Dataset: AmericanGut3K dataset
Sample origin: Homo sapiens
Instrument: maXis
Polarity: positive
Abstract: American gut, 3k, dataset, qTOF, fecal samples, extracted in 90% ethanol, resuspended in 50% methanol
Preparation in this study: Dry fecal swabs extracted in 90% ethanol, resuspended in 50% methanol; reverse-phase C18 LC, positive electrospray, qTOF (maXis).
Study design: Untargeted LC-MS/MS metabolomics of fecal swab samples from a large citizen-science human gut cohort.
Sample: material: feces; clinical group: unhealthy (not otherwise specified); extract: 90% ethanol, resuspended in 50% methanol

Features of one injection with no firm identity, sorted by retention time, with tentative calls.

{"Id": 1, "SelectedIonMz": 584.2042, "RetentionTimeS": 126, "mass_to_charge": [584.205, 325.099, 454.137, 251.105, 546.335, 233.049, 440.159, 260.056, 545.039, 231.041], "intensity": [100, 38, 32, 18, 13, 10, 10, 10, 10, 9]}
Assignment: Not annotated.

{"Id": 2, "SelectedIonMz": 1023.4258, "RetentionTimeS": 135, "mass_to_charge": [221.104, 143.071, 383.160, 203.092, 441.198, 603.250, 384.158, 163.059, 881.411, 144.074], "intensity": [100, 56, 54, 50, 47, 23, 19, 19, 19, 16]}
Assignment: By mass alone: 143.071 C7H11O3+.

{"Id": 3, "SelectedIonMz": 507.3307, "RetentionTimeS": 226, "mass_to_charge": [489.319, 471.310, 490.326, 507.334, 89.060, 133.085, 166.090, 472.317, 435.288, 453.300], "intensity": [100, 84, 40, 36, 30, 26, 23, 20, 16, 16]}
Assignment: Best ion formula, uncertain: C29H47O7+. Estimated probability 0.63.
Assigned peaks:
435.288 C29H39O3+ (H8O4 lost)
453.300 C29H41O4+ (3 H2O lost)
471.310 C29H43O5+ (2 H2O lost)
472.317 C29H44O5+•
489.319 C29H45O6+ (H2O lost)
490.326 C29H46O6+•
507.334 C29H47O7+ precursor

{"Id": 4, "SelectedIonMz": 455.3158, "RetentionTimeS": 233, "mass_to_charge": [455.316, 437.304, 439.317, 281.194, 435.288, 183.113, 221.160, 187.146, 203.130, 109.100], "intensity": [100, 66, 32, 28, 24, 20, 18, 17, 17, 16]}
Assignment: Best ion formula, uncertain: C29H43O4+. Some main peaks are unassigned, so the spectrum may be mixed.

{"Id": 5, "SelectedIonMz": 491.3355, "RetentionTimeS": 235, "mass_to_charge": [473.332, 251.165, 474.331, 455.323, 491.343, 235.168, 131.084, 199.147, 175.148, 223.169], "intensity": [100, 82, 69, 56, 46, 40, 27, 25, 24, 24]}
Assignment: Best ion formula, uncertain: C29H47O6+. This scan alone may not settle the call.

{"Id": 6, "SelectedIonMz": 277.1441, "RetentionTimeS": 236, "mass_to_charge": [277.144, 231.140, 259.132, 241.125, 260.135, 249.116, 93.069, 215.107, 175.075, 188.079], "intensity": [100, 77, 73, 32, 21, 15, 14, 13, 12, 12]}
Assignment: The ion is C16H21O4+.

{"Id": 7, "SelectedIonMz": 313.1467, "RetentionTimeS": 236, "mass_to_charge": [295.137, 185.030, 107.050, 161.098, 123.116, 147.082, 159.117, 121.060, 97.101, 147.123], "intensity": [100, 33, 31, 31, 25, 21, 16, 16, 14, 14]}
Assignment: Losses from the precursor: H2O to 295.137. By mass alone: 159.117 C12H15+, 123.116 C9H15+, 107.050 C7H7O+, 97.101 C7H13+.

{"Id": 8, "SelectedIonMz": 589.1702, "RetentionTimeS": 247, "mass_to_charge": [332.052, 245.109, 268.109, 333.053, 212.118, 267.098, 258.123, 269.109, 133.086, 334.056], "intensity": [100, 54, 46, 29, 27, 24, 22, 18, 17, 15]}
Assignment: Unknown.
